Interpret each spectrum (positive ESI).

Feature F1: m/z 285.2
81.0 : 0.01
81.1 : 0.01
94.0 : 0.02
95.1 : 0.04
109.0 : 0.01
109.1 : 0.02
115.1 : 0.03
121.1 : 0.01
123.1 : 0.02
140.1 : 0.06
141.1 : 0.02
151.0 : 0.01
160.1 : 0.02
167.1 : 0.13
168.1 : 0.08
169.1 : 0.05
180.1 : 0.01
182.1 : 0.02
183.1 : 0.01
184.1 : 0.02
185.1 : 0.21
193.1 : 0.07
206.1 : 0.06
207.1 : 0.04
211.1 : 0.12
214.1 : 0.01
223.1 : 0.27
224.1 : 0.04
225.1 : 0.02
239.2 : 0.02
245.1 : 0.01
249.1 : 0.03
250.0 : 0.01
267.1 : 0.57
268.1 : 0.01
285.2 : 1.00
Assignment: Best ion formula, uncertain: C15H25O5+. A better scan would help confirm this. It comes off at 2.3 min.

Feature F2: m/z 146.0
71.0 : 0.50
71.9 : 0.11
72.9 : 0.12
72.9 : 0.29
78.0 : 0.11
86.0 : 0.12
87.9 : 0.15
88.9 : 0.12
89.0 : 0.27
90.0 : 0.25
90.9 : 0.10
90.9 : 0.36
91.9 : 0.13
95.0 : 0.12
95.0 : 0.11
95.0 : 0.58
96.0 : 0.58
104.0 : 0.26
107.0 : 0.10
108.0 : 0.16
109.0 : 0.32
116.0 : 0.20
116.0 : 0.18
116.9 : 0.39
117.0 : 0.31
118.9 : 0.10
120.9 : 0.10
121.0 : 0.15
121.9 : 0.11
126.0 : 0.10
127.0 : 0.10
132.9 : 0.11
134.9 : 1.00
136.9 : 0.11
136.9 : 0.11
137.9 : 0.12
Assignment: Reads as inorganic or metal-containing ion. A better scan would help confirm this. It comes off at 0.8 min.

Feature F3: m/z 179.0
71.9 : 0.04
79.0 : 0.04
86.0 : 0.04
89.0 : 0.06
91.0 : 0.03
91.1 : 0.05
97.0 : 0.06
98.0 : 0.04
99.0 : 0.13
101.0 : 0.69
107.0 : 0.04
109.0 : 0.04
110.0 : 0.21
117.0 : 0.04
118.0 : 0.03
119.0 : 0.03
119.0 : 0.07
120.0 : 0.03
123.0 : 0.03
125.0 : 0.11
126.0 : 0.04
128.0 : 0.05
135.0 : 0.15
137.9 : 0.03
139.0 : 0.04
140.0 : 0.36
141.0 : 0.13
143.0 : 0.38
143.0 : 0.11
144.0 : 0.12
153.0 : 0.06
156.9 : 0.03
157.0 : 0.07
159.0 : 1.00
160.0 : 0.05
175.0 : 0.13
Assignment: Reads as inorganic or metal-containing ion. A better scan would help confirm this. It comes off at 0.9 min.

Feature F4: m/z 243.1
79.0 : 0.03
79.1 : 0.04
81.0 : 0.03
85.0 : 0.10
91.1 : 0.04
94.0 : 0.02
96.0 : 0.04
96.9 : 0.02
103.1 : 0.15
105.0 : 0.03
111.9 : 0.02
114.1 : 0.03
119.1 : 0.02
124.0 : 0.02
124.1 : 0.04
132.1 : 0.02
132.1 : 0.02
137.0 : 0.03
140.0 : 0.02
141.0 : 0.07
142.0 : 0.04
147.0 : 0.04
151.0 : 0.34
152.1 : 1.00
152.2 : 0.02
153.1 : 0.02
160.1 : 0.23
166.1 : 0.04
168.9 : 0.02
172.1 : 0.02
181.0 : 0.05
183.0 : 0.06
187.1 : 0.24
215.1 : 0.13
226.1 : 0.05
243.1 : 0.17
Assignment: Best ion formula, uncertain: C14H15N2O2+. Another ion of the same compound would help confirm this. It comes off at 2.2 min.

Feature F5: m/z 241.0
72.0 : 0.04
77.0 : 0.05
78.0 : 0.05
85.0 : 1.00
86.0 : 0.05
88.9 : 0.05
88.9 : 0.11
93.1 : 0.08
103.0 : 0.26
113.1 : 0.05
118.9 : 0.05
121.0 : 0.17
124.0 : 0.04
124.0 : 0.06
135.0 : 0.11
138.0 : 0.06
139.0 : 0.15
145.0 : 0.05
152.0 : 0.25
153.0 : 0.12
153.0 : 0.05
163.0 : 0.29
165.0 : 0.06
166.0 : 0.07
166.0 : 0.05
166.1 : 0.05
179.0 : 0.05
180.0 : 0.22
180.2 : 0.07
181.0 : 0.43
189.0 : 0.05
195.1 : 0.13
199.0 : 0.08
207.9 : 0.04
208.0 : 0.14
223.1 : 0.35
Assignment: Reads as inorganic or metal-containing ion. A better scan would help confirm this. It comes off at 2.2 min.

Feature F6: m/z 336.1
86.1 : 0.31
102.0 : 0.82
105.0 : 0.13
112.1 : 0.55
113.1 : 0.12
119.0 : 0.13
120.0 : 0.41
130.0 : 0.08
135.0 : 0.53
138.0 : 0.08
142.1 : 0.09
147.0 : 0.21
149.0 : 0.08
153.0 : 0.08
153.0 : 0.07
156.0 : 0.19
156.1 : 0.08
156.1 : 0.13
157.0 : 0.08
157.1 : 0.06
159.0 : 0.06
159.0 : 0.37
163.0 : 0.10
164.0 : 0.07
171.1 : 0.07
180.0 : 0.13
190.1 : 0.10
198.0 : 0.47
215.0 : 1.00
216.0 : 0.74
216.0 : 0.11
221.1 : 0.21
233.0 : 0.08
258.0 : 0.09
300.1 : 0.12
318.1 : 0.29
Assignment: Best ion formula, uncertain: C14H26NO6S+. A better scan would help confirm this. It comes off at 2.5 min.

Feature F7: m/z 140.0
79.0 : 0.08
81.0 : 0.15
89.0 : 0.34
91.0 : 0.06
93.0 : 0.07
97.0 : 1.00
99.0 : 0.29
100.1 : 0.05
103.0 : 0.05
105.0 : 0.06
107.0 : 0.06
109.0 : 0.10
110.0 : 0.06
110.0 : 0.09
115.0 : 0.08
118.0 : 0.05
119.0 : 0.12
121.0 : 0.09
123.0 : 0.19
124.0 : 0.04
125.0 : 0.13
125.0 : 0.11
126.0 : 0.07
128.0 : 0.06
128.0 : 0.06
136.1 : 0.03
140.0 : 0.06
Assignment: Best ion formula, uncertain: C2H7NO4P+. A better scan would help confirm this. It comes off at 0.8 min.

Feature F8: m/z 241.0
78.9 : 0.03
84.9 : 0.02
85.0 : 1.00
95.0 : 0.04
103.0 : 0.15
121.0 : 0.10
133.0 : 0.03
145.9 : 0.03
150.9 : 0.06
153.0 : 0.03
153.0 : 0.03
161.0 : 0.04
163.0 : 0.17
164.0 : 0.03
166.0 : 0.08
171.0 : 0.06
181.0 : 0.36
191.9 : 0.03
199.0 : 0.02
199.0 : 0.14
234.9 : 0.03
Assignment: Reads as inorganic or metal-containing ion. It comes off at 0.6 min.

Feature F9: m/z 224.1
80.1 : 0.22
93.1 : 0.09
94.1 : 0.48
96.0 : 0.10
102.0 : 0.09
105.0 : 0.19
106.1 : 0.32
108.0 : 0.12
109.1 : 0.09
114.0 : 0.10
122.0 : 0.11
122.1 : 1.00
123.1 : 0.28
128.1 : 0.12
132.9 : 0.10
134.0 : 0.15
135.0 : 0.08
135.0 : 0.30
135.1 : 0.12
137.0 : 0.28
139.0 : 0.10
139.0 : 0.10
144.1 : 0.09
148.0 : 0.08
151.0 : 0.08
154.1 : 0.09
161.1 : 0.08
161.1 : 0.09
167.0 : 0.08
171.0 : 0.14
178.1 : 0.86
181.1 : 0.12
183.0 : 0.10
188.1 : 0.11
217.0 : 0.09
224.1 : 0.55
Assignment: Best ion formula, uncertain: C12H18NO3+. It comes off at 2.2 min.

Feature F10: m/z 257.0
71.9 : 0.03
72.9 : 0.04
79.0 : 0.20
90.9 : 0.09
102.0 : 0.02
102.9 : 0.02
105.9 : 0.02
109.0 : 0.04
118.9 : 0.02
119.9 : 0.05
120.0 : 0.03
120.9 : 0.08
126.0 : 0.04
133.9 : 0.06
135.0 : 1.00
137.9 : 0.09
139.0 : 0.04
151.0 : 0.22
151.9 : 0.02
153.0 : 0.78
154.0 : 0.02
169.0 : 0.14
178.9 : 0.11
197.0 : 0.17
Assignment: Reads as inorganic or metal-containing ion. It comes off at 1.6 min.

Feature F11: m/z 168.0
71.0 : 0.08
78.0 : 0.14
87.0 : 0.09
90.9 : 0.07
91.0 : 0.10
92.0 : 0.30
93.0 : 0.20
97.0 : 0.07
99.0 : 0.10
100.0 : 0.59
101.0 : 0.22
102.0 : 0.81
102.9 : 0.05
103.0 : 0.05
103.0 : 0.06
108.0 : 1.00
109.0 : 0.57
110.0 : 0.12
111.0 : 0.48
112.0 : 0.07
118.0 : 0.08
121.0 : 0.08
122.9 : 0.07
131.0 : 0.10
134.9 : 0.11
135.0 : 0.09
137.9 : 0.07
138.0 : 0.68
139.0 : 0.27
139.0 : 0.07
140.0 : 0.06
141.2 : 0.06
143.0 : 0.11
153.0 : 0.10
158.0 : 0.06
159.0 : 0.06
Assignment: Likely magnesium adduct ion: MgC5H8N2OS+. It comes off at 1.8 min.

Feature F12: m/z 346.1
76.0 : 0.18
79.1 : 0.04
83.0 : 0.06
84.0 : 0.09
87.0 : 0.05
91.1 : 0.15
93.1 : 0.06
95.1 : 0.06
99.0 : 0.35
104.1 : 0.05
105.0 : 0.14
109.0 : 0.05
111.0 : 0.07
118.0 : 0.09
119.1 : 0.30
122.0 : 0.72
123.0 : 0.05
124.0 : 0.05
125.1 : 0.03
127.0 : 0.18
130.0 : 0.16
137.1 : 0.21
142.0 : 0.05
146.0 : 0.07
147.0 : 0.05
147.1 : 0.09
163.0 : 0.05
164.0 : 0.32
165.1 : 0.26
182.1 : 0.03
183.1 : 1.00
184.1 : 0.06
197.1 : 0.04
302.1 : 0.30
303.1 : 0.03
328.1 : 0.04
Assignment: C15H24NO6S+; most likely C15H23NO6S as [M+H]+. No structure assigned. Class: Carboxylic acids and derivatives. It comes off at 2.4 min.

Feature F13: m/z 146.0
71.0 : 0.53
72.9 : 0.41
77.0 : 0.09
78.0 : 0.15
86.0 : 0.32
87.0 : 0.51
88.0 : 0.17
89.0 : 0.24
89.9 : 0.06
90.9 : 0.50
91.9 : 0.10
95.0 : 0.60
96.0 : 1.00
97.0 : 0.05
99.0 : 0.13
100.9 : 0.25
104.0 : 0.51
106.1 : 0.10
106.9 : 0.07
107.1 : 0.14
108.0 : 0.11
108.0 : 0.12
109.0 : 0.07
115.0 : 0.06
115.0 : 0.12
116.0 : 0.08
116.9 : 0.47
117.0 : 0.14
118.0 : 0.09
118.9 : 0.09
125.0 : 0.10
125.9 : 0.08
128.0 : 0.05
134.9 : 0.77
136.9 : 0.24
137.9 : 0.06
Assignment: Reads as inorganic or metal-containing ion. A better scan would help confirm this. It comes off at 1.8 min.

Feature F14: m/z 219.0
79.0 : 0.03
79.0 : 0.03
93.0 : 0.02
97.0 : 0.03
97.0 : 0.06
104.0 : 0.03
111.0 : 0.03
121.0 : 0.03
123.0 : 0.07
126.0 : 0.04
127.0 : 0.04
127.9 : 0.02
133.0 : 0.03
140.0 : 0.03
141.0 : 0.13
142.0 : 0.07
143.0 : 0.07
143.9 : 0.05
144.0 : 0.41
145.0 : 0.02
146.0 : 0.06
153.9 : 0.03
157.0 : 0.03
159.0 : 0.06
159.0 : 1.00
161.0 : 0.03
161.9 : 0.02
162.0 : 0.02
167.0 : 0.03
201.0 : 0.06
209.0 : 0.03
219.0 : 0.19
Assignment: Reads as inorganic or metal-containing ion. A better scan would help confirm this. It comes off at 0.7 min.

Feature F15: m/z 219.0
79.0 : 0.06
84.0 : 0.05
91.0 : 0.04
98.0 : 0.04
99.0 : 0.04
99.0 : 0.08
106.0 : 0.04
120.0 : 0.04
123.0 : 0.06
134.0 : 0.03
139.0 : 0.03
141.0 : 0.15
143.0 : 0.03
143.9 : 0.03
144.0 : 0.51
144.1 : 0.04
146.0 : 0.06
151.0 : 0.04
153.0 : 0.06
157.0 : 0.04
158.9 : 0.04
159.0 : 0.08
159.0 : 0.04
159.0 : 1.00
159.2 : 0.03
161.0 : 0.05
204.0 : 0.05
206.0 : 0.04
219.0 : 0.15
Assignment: Reads as inorganic or metal-containing ion. A better scan would help confirm this. It comes off at 1.2 min.

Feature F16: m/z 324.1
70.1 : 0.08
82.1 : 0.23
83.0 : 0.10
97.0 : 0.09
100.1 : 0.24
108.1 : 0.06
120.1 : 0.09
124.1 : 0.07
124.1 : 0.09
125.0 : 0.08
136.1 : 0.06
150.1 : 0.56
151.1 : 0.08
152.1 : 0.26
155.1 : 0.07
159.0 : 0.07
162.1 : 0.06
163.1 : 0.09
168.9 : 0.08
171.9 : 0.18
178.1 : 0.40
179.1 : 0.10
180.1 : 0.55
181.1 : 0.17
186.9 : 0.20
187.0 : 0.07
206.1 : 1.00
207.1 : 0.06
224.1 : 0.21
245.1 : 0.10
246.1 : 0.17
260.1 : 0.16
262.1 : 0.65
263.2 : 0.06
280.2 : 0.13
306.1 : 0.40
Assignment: Best ion formula, uncertain: C16H22NO6+. It comes off at 2.4 min.

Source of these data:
Acquired on: Maxis II HD Bruker q-TOF
Study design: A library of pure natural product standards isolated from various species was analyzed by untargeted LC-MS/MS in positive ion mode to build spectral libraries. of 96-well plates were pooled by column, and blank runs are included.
Run type: standard
Dataset: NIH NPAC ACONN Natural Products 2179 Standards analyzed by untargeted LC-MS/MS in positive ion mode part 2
